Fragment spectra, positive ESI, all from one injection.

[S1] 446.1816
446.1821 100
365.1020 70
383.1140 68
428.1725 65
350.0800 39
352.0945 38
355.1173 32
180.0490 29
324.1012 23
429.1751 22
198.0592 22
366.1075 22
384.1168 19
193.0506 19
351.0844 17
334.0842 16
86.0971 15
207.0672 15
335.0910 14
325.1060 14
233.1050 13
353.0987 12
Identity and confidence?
[M+H]+ of C23H27NO8; best candidate, uncertain: Narceine, COc1ccc(C(=O)Cc2c(CCN(C)C)cc3c(c2OC)OCO3)c(C(=O)O)c1OC. Retention time: 3.7 min.
Ranked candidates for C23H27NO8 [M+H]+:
- Narceine, COc1ccc(C(=O)Cc2c(CCN(C)C)cc3c(c2OC)OCO3)c(C(=O)O)c1OC (0.66)
- not listed (0.34)
Peak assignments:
- 86.0971 = C5H12N+
- 193.0506 = C10H9O4+
- 207.0672 = C11H11O4+
- 233.1050 = C13H15NO3+•
- 324.1012 = C19H16O5+•
- 334.0842 = C20H14O5+•
- 335.0910 = C20H15O5+ (loss of C3H13NO3)
- 350.0800 = C20H14O6+•
- 352.0945 = C20H16O6+•
- 355.1173 = C20H19O6+ (loss of C3H9NO2)
- 365.1020 = C21H17O6+ (loss of C2H11NO2)
- 383.1140 = C21H19O7+ (loss of C2H9NO)
- 428.1725 = C23H26NO7+ (loss of H2O)
- 446.1821 = C23H28NO8+ (precursor)

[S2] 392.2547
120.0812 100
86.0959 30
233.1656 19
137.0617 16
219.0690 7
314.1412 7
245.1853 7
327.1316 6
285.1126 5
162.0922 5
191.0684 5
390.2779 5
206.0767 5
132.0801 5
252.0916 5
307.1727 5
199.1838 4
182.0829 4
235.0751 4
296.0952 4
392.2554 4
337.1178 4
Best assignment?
Ion C21H34N3O4+, likely [M+H]+ of C21H33N3O4; structure open. A better scan would help confirm this. Retention time: 3.7 min.
Ranked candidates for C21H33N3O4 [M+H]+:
- Ile-Phe-Leu, CCC(C)C(N)C(=O)NC(Cc1ccccc1)C(=O)NC(CC(C)C)C(=O)O (0.08)
- Leu-Phe-Leu, CC(C)CC(N)C(=O)NC(Cc1ccccc1)C(=O)NC(CC(C)C)C(=O)O (0.07)
- Phe-Ile-Ile, CCC(C)C(NC(=O)C(NC(=O)C(N)Cc1ccccc1)C(C)CC)C(=O)O (0.06)
- Phe-Leu-Leu, CC(C)CC(NC(=O)C(CC(C)C)NC(=O)C(N)Cc1ccccc1)C(=O)O (0.06)
- Phe-Ile-Leu, CCC(C)C(NC(=O)C(N)Cc1ccccc1)C(=O)NC(CC(C)C)C(=O)O (0.05)
- not listed (0.68)
Peak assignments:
- 86.0959 = C5H12N+
- 120.0812 = C8H10N+
- 162.0922 = C10H12NO+
- 182.0829 = C9H12NO3+
- 233.1656 = C14H21N2O+ (loss of C7H13NO3)
- 392.2554 = C21H34N3O4+ (precursor)

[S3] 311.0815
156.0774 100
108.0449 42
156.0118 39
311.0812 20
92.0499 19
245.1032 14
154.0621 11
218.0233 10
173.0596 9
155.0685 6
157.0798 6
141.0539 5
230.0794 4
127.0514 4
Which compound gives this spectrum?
[M+H]+ of C12H14N4O4S, probably Sulfadimethoxine, COc1cc(NS(=O)(=O)c2ccc(N)cc2)nc(OC)n1. Class: Benzene and substituted derivatives. Retention time: 3.8 min.
Ranked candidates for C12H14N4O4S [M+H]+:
- Sulfadimethoxine, COc1cc(NS(=O)(=O)c2ccc(N)cc2)nc(OC)n1 (0.79)
- sulphamoprine, COc1cc(OC)nc(NS(=O)(=O)c2ccc(N)cc2)n1 (0.09)
- Sulfadoxine, COc1ncnc(NS(=O)(=O)c2ccc(N)cc2)c1OC (0.05)
- not listed (0.07)
Peak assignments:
- 92.0499 = C6H6N+ (*c1ccc(N)cc1)
- 108.0449 = C6H6NO+
- 127.0514 = C5H7N2O2+ (loss of C7H8N2O2S)
- 154.0621 = C6H8N3O2+ (*Nc1cc(OC)nc(OC)n1)
- 156.0118 = C6H6NO2S+ (*S(=O)(=O)c1ccc(N)cc1)
- 156.0774 = C6H10N3O2+ (*Nc1cc(OC)nc(OC)n1)
- 218.0233 = C6H8N3O4S+ (*S(=O)(=O)Nc1cc(OC)nc(OC)n1)
- 245.1032 = C12H13N4O2+ (loss of H2O2S)
- 311.0812 = C12H15N4O4S+ (precursor)

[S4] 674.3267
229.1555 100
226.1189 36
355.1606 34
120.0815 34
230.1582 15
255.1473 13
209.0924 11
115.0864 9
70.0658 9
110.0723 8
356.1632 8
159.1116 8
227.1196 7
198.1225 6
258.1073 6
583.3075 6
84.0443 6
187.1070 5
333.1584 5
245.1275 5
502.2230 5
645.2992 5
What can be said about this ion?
Small ions: 120.0815 C8H10N+, 115.0864 C5H11N2O+, 84.0443 C4H6NO+, 70.0658 C4H8N+. Commonly read as 120.0815 (phenylalanine immonium), though other structures fit. Retention time: 3.8 min.

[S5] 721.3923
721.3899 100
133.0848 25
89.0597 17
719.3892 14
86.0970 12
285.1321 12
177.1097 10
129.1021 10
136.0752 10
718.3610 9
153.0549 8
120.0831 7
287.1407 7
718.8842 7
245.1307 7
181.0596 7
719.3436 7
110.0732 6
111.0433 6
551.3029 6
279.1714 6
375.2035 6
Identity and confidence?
Small ions: 89.0597 C4H9O2+, 86.0970 C5H12N+. Commonly read as 89.0597 (polyethylene glycol unit), 86.0970 (leucine or isoleucine immonium), though other structures fit. Retention time: 4.0 min.

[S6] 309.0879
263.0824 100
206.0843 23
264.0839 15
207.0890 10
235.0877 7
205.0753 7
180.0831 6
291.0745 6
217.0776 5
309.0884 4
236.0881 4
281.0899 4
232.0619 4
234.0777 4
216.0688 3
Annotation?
[M+H]+ of C17H12N2O4, probably Flazin, O=C(O)c1cc2c([nH]c3ccccc32)c(-c2ccc(CO)o2)n1. Class: Harmala alkaloids. Retention time: 4.0 min.
Ranked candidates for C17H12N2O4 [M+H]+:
- Flazin, O=C(O)c1cc2c([nH]c3ccccc32)c(-c2ccc(CO)o2)n1 (0.81)
- not listed (0.19)
Peak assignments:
- 206.0843 = C14H10N2+•
- 217.0776 = C15H9N2+ (loss of C2H4O4)
- 235.0877 = C15H11N2O+ (loss of C2H2O3)
- 263.0824 = C16H11N2O2+ (loss of CH2O2)
- 309.0884 = C17H13N2O4+ (precursor)

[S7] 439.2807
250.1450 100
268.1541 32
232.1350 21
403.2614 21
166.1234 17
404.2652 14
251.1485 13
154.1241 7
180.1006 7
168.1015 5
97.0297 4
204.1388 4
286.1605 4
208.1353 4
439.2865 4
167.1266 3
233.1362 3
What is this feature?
Precursor loses 2 H2O to 403.2614. Small ions: 154.1241 C9H16NO+. Retention time: 4.0 min.

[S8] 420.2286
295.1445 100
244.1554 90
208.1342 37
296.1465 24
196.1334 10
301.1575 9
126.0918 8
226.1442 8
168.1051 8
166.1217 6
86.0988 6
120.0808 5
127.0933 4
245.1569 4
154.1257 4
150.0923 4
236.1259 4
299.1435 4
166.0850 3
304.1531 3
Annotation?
Ion C25H30N3O3+, likely [M+H]+ of C25H29N3O3; structure open. A better scan would help confirm this. Retention time: 4.0 min.
Peak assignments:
- 120.0808 = C8H10N+
- 126.0918 = C7H12NO+
- 196.1334 = C11H18NO2+
- 208.1342 = C12H18NO2+
- 226.1442 = C12H20NO3+ (loss of C13H10N2)
- 295.1445 = C18H19N2O2+ (loss of C7H11NO)
- 301.1575 = C17H21N2O3+ (loss of C8H9N)

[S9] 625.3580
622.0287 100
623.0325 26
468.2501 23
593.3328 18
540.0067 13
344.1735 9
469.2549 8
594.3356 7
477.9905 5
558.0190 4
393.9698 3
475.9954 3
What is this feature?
Composition C34H49N4O7+; not identified further. A better scan would help confirm this. Much of the strong signal is not assigned to this ion. Retention time: 4.1 min.

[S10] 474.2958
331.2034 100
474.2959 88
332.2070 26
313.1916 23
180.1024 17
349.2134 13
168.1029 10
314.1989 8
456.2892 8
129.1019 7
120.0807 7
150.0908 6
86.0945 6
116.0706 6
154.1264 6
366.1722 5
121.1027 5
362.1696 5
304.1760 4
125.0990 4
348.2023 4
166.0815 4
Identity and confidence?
Small ions: 120.0807 C8H10N+, 116.0706 C5H10NO2+. Retention time: 4.1 min.

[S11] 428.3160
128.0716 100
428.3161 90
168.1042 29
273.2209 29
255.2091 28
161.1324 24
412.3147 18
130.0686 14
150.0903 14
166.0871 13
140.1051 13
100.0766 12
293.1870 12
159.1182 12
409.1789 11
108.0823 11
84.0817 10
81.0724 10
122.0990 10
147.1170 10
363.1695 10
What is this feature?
Small ions: 161.1324 C12H17+, 159.1182 C12H15+, 147.1170 C11H15+, 128.0716 C6H10NO2+, 100.0766 C5H10NO+, 84.0817 C5H10N+. Retention time: 4.1 min.

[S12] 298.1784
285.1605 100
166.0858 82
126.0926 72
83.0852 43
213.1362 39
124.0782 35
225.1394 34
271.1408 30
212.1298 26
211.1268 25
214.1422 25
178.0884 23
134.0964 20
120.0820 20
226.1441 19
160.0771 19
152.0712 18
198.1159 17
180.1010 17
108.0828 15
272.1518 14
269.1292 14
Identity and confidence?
Small ions: 134.0964 C9H12N+, 126.0926 C7H12NO+, 120.0820 C8H10N+, 83.0852 C6H11+. Commonly read as 120.0820 (phenylalanine immonium), though other structures fit. Retention time: 4.1 min.

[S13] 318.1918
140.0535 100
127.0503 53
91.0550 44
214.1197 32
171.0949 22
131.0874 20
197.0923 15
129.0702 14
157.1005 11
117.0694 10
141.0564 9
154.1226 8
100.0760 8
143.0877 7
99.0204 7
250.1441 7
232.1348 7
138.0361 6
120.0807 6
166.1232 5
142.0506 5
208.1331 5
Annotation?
Small ions: 142.0506 C6H8NO3+, 127.0503 C5H7N2O2+, 91.0550 C7H7+. Commonly read as 91.0550 (benzyl or tropylium), though other structures fit. Retention time: 4.2 min.

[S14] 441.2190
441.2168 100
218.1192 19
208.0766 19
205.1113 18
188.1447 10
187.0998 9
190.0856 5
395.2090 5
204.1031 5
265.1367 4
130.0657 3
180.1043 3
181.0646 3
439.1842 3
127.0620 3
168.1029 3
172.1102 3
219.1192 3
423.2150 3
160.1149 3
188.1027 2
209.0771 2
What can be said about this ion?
Ion C28H29N2O3+, likely [M+H]+ of C28H28N2O3; structure open. Retention time: 4.3 min.
Peak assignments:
- 130.0657 = C9H8N+
- 168.1029 = C9H14NO2+
- 181.0646 = C13H9O+
- 187.0998 = C12H13NO+•
- 188.1447 = C13H18N+
- 204.1031 = C12H14NO2+
- 205.1113 = C12H15NO2+•
- 208.0766 = C14H10NO+
- 218.1192 = C13H16NO2+
- 441.2168 = C28H29N2O3+ (precursor)

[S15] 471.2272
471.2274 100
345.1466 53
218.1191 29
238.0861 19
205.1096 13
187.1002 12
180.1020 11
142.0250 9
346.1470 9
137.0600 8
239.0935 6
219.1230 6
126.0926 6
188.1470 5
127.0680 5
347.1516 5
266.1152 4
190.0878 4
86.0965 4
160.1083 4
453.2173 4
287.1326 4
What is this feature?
Tentative composition C29H31N2O4+. Retention time: 4.3 min.
Peak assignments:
- 86.0965 = C5H12N+
- 126.0926 = C7H12NO+
- 137.0600 = C8H9O2+
- 180.1020 = C10H14NO2+
- 187.1002 = C12H13NO+•
- 190.0878 = C11H12NO2+
- 205.1096 = C12H15NO2+•
- 218.1191 = C13H16NO2+
- 238.0861 = C15H12NO2+
- 346.1470 = C22H20NO3+ (loss of C7H11NO)
- 453.2173 = C29H29N2O3+ (loss of H2O)
- 471.2274 = C29H31N2O4+ (precursor)

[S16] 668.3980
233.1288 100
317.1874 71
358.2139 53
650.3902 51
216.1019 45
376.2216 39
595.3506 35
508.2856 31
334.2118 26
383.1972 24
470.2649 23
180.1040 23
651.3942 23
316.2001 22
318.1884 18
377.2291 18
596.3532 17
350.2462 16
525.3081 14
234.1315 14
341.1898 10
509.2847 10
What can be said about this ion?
Precursor loses H2O to 650.3902. Retention time: 4.3 min.

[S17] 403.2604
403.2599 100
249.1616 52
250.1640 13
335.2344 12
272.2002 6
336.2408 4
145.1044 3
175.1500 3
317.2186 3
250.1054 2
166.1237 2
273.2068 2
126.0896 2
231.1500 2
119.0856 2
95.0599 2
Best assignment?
[M+H]+ of C23H34N2O4, probably Mandelicacidbenzylester, CC(C)(NC(=O)C1CCC2C3CCC4NC(=O)C=CC4(C)C3CCC12C)C(=O)O. A better scan would help confirm this. Retention time: 4.4 min.
Ranked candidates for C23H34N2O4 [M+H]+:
- Mandelicacidbenzylester, CC(C)(NC(=O)C1CCC2C3CCC4NC(=O)C=CC4(C)C3CCC12C)C(=O)O (0.71)
- not listed (0.29)
Peak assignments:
- 166.1237 = C10H16NO+
- 249.1616 = C14H21N2O2+ (loss of C9H14O2)
- 335.2344 = C19H31N2O3+ (loss of C4H4O)
- 403.2599 = C23H35N2O4+ (precursor)

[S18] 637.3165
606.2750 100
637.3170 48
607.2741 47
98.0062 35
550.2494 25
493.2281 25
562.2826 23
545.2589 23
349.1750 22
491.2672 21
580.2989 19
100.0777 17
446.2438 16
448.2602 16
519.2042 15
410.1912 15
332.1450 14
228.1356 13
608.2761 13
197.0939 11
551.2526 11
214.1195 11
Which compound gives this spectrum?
[M+H]+ of C33H44N6O5S, probably CNC(=O)NC(CCN1CCOCC1)C(=O)NC(CCC(Cc1ccccc1)NC(=O)OCc1cncs1)Cc1ccccc1. Class: Carboxylic acids and derivatives. Retention time: 4.4 min.
Ranked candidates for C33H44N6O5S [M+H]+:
- CNC(=O)NC(CCN1CCOCC1)C(=O)NC(CCC(Cc1ccccc1)NC(=O)OCc1cncs1)Cc1ccccc1 (0.78)
- not listed (0.22)
Peak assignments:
- 98.0062 = C4H4NS+ (*Cc1cncs1)
- 197.0939 = C9H13N2O3+
- 214.1195 = C9H16N3O3+
- 228.1356 = C10H18N3O3+ (*C(=O)C(CCN1CCOCC1)NC(=O)NC)
- 349.1750 = C22H25N2S+
- 491.2672 = C28H35N4O4+ (loss of C5H10N2OS)
- 550.2494 = C29H36N5O4S+ (loss of C4H9NO)
- 580.2989 = C31H42N5O4S+ (loss of C2H3NO)
- 606.2750 = C32H40N5O5S+ (loss of CH5N)
- 607.2741 = C31H39N6O5S+ (loss of C2H6)
- 637.3170 = C33H45N6O5S+ (precursor)

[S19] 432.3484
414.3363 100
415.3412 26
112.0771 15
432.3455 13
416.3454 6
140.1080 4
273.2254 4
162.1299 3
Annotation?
[M+H]+ of C27H45NO3; a weak lead is CC1CNC2C(C)C3C(CC4C5CCC6CC(O)CCC6(C)C5CCC43C)OC2(O)C1 or something close to it. Class: Steroids and steroid derivatives. Retention time: 4.5 min.
Ranked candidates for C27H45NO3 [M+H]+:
- CC1CNC2C(C)C3C(CC4C5CCC6CC(O)CCC6(C)C5CCC43C)OC2(O)C1 (0.35)
- CC1CNC2(CC1O)OC1CC3C4CCC5CC(O)CCC5(C)C4CCC3(C)C1C2C (0.06)
- Peimine, CC1CCC2N(C1)CC1C3CC4C(CC(O)C5CC(O)CCC54C)C3CCC1C2(C)O (0.03)
- not listed (0.56)
Peak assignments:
- 112.0771 = C6H10NO+
- 414.3363 = C27H44NO2+ (loss of H2O)
- 432.3455 = C27H46NO3+ (precursor)

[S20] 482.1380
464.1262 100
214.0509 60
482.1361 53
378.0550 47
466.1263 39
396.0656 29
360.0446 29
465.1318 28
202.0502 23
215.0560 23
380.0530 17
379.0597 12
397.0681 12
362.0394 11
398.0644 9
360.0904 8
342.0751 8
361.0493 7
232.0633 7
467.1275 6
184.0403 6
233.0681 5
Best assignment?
No annotation. Retention time: 4.7 min.

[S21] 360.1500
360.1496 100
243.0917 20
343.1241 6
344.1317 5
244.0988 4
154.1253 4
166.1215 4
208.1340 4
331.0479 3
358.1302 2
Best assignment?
Tentative composition C25H18N3+. Retention time: 4.7 min.
Ranked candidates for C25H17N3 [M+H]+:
- Turbomycin A, C1=Nc2ccccc2C1=C(c1c[nH]c2ccccc12)c1c[nH]c2ccccc12 (0.42)
- not listed (0.58)
Peak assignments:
- 243.0917 = C17H11N2+ (loss of C8H7N)
- 343.1241 = C25H15N2+ (loss of NH3)
- 344.1317 = C25H16N2+•
- 360.1496 = C25H18N3+ (precursor)

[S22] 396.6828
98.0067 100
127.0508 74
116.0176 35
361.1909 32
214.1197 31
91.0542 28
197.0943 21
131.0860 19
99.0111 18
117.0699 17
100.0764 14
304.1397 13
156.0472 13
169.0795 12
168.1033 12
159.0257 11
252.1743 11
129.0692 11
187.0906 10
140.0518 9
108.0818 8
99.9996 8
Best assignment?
Small ions: 131.0860 C10H11+, 127.0508 C5H7N2O2+, 117.0699 C9H9+, 108.0818 C7H10N+, 100.0764 C5H10NO+, 91.0542 C7H7+. Commonly read as 91.0542 (benzyl or tropylium), though other structures fit. Retention time: 4.7 min.

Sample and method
Organism: Homo sapiens
Mass spectrometer: maXis
Preparation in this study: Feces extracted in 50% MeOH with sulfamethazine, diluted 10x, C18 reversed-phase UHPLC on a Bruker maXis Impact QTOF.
Sample metadata: extract: 50% methanol; material: feces; method: C18 RP-UHPLC, Bruker maXis Impact; clinical group: HIV infection with opioid and methamphetamine addiction; treatment: no buffer
Title: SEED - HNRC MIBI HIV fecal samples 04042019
